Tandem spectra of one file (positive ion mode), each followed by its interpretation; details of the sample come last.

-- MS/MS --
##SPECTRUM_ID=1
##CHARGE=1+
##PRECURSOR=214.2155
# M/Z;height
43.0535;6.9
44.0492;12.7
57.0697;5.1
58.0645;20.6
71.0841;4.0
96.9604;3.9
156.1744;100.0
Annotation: [M+H]+ of C13H27NO, probably 4-(octylamino)pentan-2-one, CCCCCCCCNC(C)CC(C)=O. Likely class: Organooxygen compounds. (p = 0.77). Retention time: 3.7 min.
Fragment ions: 43.0535 C3H7+ (C10H21NO lost) | 44.0492 C2H6N+ (C11H22O lost) | 57.0697 C4H9+ (C9H19NO lost) | 58.0645 C3H8N+ (C10H20O lost) | 156.1744 C10H22N+ (C3H6O lost)
Structure candidates for C13H27NO [M+H]+, most likely first: 4-(octylamino)pentan-2-one, CCCCCCCCNC(C)CC(C)=O: 77% | other: 23%

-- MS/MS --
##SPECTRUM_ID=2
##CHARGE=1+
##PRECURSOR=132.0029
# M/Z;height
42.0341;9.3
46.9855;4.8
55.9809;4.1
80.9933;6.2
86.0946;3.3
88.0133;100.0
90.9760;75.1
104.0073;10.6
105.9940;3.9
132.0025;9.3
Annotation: Reads as inorganic or metal-containing ion. A better scan would help confirm this. (p = 0.78). Retention time: 3.7 min.

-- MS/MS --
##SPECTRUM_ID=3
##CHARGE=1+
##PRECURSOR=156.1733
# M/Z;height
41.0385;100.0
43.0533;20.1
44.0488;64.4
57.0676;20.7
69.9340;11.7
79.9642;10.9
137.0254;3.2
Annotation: Ion formula probably C10H22N+. May be an in-source fragment. (p = 0.87). Retention time: 3.7 min.
Fragment ions: 41.0385 C3H5+ (C7H17N lost) | 43.0533 C3H7+ (C7H15N lost) | 44.0488 C2H6N+ (C8H16 lost)

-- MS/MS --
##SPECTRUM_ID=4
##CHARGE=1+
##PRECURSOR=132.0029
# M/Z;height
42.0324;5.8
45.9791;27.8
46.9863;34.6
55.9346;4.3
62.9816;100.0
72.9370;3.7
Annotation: Reads as inorganic or metal-containing ion. (p = 0.80). Retention time: 3.6 min.

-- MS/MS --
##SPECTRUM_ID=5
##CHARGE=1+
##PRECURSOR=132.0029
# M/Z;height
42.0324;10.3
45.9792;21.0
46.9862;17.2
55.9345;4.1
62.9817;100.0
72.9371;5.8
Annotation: Reads as inorganic or metal-containing ion. (p = 0.80). Retention time: 3.6 min.

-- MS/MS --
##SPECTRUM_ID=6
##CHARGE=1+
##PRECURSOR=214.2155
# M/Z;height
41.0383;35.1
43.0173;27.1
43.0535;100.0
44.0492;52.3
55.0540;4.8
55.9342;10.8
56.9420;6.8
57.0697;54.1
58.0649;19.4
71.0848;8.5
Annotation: Likely formula C13H27NO ([M+H]+, ion C13H28NO+). (p = 0.88). Retention time: 3.7 min.
Fragment ions: 41.0383 C3H5+ (C10H23NO lost) | 43.0173 C2H3O+ (C11H25N lost) | 43.0535 C3H7+ (C10H21NO lost) | 44.0492 C2H6N+ (C11H22O lost) | 55.0540 C4H7+ (C9H21NO lost) | 57.0697 C4H9+ (C9H19NO lost) | 58.0649 C3H8N+ (C10H20O lost) | 71.0848 C5H11+ (C8H17NO lost)
Structure candidates for C13H27NO [M+H]+, most likely first: 4-(octylamino)pentan-2-one, CCCCCCCCNC(C)CC(C)=O: 33% | other: 67%

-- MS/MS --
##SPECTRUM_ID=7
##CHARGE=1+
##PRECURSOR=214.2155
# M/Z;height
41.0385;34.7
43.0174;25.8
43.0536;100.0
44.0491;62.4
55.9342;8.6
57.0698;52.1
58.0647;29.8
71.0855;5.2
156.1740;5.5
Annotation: Likely formula C13H27NO ([M+H]+, ion C13H28NO+). (p = 0.88). Retention time: 3.6 min.
Fragment ions: 41.0385 C3H5+ (C10H23NO lost) | 43.0174 C2H3O+ (C11H25N lost) | 43.0536 C3H7+ (C10H21NO lost) | 44.0491 C2H6N+ (C11H22O lost) | 57.0698 C4H9+ (C9H19NO lost) | 58.0647 C3H8N+ (C10H20O lost) | 71.0855 C5H11+ (C8H17NO lost) | 156.1740 C10H22N+ (C3H6O lost)
Structure candidates for C13H27NO [M+H]+, most likely first: 4-(octylamino)pentan-2-one, CCCCCCCCNC(C)CC(C)=O: 33% | other: 67%

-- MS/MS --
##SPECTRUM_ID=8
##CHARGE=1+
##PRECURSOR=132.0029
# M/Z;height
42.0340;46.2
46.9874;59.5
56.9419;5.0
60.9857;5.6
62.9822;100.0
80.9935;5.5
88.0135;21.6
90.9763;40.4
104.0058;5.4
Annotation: Reads as inorganic or metal-containing ion. (p = 0.80). Retention time: 3.6 min.

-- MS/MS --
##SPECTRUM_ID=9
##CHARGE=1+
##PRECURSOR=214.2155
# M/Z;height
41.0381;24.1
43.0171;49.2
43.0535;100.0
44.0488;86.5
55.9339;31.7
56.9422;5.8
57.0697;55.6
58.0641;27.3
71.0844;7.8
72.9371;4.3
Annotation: Likely formula C13H27NO ([M+H]+, ion C13H28NO+). (p = 0.88). Retention time: 3.7 min.
Fragment ions: 41.0381 C3H5+ (C10H23NO lost) | 43.0171 C2H3O+ (C11H25N lost) | 43.0535 C3H7+ (C10H21NO lost) | 44.0488 C2H6N+ (C11H22O lost) | 57.0697 C4H9+ (C9H19NO lost) | 58.0641 C3H8N+ (C10H20O lost) | 71.0844 C5H11+ (C8H17NO lost)
Structure candidates for C13H27NO [M+H]+, most likely first: 4-(octylamino)pentan-2-one, CCCCCCCCNC(C)CC(C)=O: 33% | other: 67%

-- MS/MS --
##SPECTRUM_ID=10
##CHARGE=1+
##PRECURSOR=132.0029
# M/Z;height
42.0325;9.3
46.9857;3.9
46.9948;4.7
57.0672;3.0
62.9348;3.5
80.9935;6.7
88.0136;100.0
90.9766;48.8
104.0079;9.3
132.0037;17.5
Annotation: Reads as inorganic or metal-containing ion. A better scan would help confirm this. (p = 0.78). Retention time: 3.6 min.

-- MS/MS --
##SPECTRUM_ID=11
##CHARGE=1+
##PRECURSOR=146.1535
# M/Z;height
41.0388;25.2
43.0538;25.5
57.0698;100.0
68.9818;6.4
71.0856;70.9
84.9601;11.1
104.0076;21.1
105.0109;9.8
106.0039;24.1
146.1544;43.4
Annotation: The ion is C8H20NO+. A better scan would help confirm this. (p = 0.97). Retention time: 3.6 min.
Fragment ions: 41.0388 C3H5+ (C5H15NO lost) | 43.0538 C3H7+ (C5H13NO lost) | 57.0698 C4H9+ (C4H11NO lost) | 71.0856 C5H11+ (C3H9NO lost) | 146.1544 precursor

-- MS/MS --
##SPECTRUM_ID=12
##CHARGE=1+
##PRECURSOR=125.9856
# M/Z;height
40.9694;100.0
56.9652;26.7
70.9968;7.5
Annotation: Reads as inorganic or metal-containing ion. A better scan would help confirm this. (p = 0.68). Retention time: 3.7 min.

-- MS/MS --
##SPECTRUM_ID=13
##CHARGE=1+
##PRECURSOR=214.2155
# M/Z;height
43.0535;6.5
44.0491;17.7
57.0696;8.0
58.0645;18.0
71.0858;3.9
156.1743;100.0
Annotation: [M+H]+ of C13H27NO, probably 4-(octylamino)pentan-2-one, CCCCCCCCNC(C)CC(C)=O. Likely class: Organooxygen compounds. (p = 0.77). Retention time: 3.7 min.
Fragment ions: 43.0535 C3H7+ (C10H21NO lost) | 44.0491 C2H6N+ (C11H22O lost) | 57.0696 C4H9+ (C9H19NO lost) | 58.0645 C3H8N+ (C10H20O lost) | 156.1743 C10H22N+ (C3H6O lost)
Structure candidates for C13H27NO [M+H]+, most likely first: 4-(octylamino)pentan-2-one, CCCCCCCCNC(C)CC(C)=O: 77% | other: 23%

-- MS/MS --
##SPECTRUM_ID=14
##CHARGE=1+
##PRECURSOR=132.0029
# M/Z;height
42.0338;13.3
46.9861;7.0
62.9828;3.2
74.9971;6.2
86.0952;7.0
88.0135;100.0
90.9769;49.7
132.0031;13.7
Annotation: Reads as inorganic or metal-containing ion. A better scan would help confirm this. (p = 0.78). Retention time: 3.6 min.

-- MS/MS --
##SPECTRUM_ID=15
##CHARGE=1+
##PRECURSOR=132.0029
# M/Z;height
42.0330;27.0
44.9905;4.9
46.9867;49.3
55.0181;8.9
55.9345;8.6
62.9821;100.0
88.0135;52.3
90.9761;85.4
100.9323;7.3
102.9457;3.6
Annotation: Reads as inorganic or metal-containing ion. (p = 0.80). Retention time: 3.6 min.

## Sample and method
Organism: Phaeobacter piscinae
Acquired on: 6540 Q-TOF LC/MS
Run details: genome: PRJNA266107; strain: S26; time: 72 h; genotype: wild type
Dataset: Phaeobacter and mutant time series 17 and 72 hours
Tags: Marine, Bacteria, Phaeobacter, Tropodithietic acid
Accession: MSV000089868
